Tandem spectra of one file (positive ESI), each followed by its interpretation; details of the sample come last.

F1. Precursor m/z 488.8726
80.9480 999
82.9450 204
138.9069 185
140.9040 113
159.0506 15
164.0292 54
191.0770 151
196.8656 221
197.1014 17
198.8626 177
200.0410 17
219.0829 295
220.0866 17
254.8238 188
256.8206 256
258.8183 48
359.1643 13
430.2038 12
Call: Likely inorganic or metal-containing ion. Estimated probability 0.80. Observed at 28 s.

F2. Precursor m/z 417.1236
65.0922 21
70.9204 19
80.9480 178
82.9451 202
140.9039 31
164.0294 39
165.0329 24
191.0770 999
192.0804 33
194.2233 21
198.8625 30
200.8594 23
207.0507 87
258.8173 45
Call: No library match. Ranked ion formulas (unconfirmed): C19H21N4O5S+ (48% of fragment height). Observed at 28 s.

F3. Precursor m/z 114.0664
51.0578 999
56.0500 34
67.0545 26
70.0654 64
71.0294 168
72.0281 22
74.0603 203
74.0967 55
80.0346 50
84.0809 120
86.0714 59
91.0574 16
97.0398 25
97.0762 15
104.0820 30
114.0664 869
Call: Ion formula probably C4H8N3O+. Much of the strong signal is not assigned to this ion. Observed at 29 s.

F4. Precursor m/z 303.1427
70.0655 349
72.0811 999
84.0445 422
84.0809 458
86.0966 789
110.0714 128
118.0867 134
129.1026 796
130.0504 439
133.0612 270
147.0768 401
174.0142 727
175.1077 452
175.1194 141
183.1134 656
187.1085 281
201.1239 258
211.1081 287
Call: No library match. No formula scored well. Fragments with one fitting formula: 147.0768 C5H11N2O3+, 130.0504 C5H8NO3+, 129.1026 C6H13N2O+, 118.0867 C5H12NO2+, 110.0714 C5H8N3+, 86.0966 C5H12N+, 84.0809 C5H10N+, 84.0445 C4H6NO+, 72.0811 C4H10N+, 70.0655 C4H8N+. Often a marker: 86.0966 (leucine or isoleucine immonium), 84.0809 (lysine or pipecolate immonium), 84.0445 (glutamate or glutamine fragment); isomers are possible. Observed at 39 s.

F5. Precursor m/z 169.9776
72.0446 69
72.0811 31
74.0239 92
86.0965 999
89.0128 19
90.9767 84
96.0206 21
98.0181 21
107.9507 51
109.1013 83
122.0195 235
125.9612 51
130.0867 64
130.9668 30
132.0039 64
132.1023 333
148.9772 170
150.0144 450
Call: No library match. No formula scored well. Fragments with one fitting formula: 74.0239 C2H4NO2+. Observed at 119 s.

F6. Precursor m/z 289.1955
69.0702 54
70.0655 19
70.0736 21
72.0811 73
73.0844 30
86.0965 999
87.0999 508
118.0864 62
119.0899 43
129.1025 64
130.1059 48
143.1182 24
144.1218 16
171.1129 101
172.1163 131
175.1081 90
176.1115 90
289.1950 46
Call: Ion C13H26N3O4+, likely [M+H]+ of C13H25N3O4; structure open. Likely class: Polypeptides. What was isolated is the M+1 isotope of that ion. Estimated probability 0.85. Observed at 179 s.

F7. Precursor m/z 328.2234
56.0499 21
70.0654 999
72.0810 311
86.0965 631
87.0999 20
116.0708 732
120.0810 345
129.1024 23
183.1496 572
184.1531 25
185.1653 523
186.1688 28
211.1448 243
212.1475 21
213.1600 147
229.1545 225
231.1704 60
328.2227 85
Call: [M+H]+ of C16H29N3O4; a weak lead is Leu-Val-Pro, CC(C)CC(N)C(=O)NC(C(=O)N1CCCC1C(=O)O)C(C)C or something close to it. Likely class: Carboxylic acids and derivatives. Estimated probability 0.51. Observed at 189 s.
Peak assignments: m/z 70.0654 C4H8N+; m/z 72.0810 C4H10N+; m/z 86.0965 C5H12N+; m/z 116.0708 C5H10NO2+; m/z 120.0810 C8H10N+; m/z 183.1496 C10H19N2O+ (C6H11NO3 lost); m/z 185.1653 C10H21N2O+ (C6H9NO3 lost); m/z 211.1448 C11H19N2O2+ (C5H11NO2 lost); m/z 213.1600 C11H21N2O2+ (C5H9NO2 lost); m/z 229.1545 C11H21N2O3+ (C5H9NO lost); m/z 231.1704 C11H23N2O3+ (C5H7NO lost); m/z 328.2227 C16H30N3O4+ (precursor)
Chance of each structure for C16H29N3O4 [M+H]+: 0.14 Ile-Val-Pro, CCC(C)C(N)C(=O)NC(C(=O)N1CCCC1C(=O)O)C(C)C; 0.06 Leu-Val-Pro, CC(C)CC(N)C(=O)NC(C(=O)N1CCCC1C(=O)O)C(C)C; 0.06 Val-Ile-Pro, CCC(C)C(NC(=O)C(N)C(C)C)C(=O)N1CCCC1C(=O)O; 0.74 not listed

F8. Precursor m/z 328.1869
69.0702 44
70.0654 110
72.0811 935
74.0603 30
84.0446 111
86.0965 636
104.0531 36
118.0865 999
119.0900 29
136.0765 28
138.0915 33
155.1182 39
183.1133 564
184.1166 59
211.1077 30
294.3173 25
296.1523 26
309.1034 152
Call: Ion C15H26N3O5+, likely [M+H]+ of C15H25N3O5; structure open. Estimated probability 0.89. Observed at 208 s.
Peak assignments: m/z 69.0702 C5H9+; m/z 70.0654 C4H8N+; m/z 72.0811 C4H10N+; m/z 84.0446 C4H6NO+; m/z 86.0965 C5H12N+; m/z 118.0865 C5H12NO2+; m/z 183.1133 C9H15N2O2+ (C6H11NO3 lost)
Chance of each structure: 0.19 CC(C)C(NC(=O)C(NC(=O)C1CCC(=O)N1)C(C)C)C(=O)O as [M+H]+ (in silico); 0.11 Glu-Val-Val, CC(C)C(NC(=O)C(NC(=O)C(N)CCC(=O)O)C(C)C)C(=O)O as [M+H-H2O]+; 0.70 not listed

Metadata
Organism: Staphylococcus aureus
Mass spectrometer: Q Exactive
Preparation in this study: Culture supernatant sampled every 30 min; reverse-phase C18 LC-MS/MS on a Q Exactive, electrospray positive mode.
Study design: Exometabolomics of Staphylococcus aureus USA300 grown in two media, RPMI with 10% LB and cation-adjusted Mueller-Hinton broth.
Method: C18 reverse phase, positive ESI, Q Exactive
Time: 210 min
Material: culture supernatant
Medium: cation-adjusted Mueller-Hinton broth
Strain: USA300
Project: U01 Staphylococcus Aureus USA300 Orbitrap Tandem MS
